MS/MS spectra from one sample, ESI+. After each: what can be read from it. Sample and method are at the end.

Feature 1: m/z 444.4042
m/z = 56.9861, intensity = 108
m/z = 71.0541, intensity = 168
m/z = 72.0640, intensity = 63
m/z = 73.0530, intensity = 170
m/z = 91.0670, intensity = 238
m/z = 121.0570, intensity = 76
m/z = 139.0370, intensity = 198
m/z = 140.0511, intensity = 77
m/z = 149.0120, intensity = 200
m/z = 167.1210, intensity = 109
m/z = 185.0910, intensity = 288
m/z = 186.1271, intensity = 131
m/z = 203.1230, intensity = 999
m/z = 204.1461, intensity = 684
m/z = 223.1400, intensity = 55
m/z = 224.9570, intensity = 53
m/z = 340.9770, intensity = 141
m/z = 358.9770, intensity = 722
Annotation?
The ion is C26H54NO4+. This scan alone may not settle the call. Some main peaks are unassigned, so the spectrum may be mixed. It comes off at 2088 s.

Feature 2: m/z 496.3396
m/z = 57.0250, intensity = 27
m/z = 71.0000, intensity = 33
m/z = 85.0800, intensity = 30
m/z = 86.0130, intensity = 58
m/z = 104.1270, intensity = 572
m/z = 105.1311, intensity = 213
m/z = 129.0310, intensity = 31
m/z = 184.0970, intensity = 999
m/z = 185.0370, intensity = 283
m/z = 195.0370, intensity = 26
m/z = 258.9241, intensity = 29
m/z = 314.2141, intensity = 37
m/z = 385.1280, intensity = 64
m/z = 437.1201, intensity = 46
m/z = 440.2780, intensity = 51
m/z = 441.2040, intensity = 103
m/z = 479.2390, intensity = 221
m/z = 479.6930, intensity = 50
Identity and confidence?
Ion formula probably C24H51NO7P+. It comes off at 2086 s.

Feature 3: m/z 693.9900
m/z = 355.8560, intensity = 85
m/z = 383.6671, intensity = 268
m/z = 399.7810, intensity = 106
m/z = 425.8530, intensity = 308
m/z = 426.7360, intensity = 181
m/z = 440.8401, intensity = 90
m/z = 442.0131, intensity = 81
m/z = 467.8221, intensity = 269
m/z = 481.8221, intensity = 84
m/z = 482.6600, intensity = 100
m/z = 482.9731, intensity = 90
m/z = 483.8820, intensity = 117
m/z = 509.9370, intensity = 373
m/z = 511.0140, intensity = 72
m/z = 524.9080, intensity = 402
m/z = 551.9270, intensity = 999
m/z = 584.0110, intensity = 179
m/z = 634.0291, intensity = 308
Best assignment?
Likely inorganic or metal-containing ion. Estimated probability 0.65. It comes off at 2086 s.

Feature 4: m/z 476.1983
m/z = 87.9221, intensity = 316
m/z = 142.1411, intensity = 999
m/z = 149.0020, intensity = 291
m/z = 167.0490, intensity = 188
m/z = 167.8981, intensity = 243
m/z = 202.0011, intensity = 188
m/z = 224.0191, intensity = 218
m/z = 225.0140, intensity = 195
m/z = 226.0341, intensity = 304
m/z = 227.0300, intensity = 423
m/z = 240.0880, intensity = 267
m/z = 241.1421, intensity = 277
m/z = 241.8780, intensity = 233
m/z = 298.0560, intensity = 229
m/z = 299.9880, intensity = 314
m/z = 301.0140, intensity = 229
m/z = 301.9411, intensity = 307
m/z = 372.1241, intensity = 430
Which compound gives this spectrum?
No formula scored well. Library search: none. It comes off at 2086 s.

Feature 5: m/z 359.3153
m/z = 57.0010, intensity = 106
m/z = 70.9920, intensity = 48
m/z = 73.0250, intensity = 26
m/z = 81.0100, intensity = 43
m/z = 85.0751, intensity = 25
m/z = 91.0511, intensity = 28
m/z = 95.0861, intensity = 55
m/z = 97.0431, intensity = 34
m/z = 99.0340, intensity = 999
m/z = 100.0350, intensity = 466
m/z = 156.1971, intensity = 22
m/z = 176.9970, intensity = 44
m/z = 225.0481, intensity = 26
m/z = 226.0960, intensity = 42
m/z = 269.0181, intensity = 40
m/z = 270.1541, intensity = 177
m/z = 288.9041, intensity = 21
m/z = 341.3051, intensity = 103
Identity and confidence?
Ion formula probably C21H43O4+. Some main peaks are unassigned, so the spectrum may be mixed. It comes off at 2085 s.

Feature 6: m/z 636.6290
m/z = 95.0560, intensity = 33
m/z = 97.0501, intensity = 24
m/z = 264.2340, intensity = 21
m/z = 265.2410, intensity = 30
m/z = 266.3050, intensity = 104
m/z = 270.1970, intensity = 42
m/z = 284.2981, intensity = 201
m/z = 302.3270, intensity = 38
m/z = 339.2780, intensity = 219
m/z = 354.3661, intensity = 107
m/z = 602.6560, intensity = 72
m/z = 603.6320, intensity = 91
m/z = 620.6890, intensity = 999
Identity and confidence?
Ion formula probably C41H82NO3+. This scan alone may not settle the call. Some main peaks are unassigned, so the spectrum may be mixed. It comes off at 2086 s.

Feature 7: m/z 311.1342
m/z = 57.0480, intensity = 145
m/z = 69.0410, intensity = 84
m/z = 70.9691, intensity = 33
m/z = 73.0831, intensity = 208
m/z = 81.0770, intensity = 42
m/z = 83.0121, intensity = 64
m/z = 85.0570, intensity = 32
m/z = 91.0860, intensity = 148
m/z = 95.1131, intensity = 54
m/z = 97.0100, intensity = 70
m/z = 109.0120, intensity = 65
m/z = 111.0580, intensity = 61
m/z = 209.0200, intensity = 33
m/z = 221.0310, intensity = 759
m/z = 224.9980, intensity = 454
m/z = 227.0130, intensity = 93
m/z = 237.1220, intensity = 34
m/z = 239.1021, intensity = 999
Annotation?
Likely siloxane background ion. This scan alone may not settle the call. Estimated probability 0.93. It comes off at 2086 s.

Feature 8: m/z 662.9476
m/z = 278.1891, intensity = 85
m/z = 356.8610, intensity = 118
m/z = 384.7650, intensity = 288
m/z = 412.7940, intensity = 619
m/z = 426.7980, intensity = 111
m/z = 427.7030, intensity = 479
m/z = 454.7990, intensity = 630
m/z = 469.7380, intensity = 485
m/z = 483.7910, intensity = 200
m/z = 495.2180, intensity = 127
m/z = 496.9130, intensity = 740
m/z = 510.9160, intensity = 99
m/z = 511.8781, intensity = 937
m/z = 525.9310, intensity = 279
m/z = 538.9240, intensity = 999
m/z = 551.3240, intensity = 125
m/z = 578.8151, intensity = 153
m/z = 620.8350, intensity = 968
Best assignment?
Likely inorganic or metal-containing ion. Estimated probability 0.65. It comes off at 2088 s.

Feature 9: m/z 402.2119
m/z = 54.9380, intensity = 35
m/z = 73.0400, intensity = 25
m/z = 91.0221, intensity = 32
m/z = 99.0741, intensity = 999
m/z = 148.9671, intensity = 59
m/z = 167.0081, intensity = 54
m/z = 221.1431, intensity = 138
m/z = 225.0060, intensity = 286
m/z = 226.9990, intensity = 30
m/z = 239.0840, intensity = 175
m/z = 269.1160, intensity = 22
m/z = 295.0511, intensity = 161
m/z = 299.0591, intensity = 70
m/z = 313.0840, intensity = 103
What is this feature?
Likely siloxane background ion. This scan alone may not settle the call. Estimated probability 0.93. It comes off at 2086 s.

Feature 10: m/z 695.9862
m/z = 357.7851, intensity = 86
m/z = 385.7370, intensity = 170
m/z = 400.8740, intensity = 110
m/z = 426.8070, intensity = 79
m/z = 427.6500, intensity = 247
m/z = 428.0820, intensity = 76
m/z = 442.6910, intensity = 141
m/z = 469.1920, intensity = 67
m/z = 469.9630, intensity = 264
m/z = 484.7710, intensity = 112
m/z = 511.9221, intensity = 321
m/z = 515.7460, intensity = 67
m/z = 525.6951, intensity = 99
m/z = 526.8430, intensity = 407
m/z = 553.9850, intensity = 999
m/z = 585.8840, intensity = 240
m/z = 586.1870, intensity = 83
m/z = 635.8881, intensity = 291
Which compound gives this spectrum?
Likely inorganic or metal-containing ion. Estimated probability 0.65. It comes off at 2088 s.

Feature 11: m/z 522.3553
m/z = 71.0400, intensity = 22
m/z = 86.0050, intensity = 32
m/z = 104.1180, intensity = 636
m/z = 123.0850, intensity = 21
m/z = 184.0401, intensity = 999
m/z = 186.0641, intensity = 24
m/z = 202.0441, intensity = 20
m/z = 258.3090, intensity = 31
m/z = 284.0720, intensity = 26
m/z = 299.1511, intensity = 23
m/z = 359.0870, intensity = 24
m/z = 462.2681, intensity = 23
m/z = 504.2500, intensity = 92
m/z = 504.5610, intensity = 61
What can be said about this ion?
The ion is C26H53NO7P+. This scan alone may not settle the call. It comes off at 2086 s.

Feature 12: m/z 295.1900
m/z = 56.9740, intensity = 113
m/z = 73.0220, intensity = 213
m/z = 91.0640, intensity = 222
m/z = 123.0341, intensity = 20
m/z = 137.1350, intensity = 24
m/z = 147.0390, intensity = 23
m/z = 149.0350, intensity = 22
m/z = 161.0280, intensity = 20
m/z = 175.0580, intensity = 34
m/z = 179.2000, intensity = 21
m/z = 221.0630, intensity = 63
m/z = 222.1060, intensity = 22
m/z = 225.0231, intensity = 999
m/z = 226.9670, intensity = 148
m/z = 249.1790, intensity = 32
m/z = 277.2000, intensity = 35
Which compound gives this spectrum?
Likely siloxane background ion. This scan alone may not settle the call. Estimated probability 0.93. It comes off at 2086 s.

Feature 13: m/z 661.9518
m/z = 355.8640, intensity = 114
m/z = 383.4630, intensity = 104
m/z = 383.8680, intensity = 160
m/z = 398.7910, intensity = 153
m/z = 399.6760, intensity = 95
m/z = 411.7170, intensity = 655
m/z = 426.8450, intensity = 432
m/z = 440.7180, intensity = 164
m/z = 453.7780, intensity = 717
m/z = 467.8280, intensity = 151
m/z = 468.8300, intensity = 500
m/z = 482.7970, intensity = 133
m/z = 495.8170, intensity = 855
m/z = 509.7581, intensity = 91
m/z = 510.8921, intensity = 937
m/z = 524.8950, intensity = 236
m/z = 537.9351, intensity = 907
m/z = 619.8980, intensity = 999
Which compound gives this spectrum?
Likely inorganic or metal-containing ion. Estimated probability 0.65. It comes off at 2086 s.

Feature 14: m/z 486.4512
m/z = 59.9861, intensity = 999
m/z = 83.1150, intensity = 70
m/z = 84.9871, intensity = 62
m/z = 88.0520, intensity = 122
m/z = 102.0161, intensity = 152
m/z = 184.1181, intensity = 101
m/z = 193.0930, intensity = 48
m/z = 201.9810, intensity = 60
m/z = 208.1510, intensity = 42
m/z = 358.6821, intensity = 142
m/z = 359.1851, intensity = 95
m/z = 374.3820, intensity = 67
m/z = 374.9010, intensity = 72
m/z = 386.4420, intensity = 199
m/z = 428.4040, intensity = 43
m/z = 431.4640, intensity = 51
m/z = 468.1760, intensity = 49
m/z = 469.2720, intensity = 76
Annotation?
Ion formula probably C29H60NO4+. Some main peaks are unassigned, so the spectrum may be mixed. It comes off at 2087 s.

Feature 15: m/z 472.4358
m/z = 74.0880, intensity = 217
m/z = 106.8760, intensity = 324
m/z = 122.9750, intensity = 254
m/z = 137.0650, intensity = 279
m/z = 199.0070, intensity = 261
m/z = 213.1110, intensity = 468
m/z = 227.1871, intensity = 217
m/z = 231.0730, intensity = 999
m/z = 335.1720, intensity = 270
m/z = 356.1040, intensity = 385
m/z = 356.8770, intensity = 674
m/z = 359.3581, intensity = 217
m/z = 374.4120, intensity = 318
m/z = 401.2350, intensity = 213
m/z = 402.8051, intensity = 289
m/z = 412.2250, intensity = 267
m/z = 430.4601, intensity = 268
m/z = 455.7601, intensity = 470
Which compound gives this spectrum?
Ion formula probably C28H58NO4+. It comes off at 2087 s.

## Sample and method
Sample origin: Homo sapiens
Mass spectrometer: Orbitrap Eclipse
Preparation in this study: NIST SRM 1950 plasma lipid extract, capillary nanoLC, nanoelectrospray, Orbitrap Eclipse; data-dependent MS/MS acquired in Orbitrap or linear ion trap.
Method: MS/MS in quadrupole linear ion trap
Material: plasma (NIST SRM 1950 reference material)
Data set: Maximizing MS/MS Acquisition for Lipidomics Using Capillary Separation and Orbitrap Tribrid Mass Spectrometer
Tags: lipidomics, nanoLC, tribrid instrument
Accession: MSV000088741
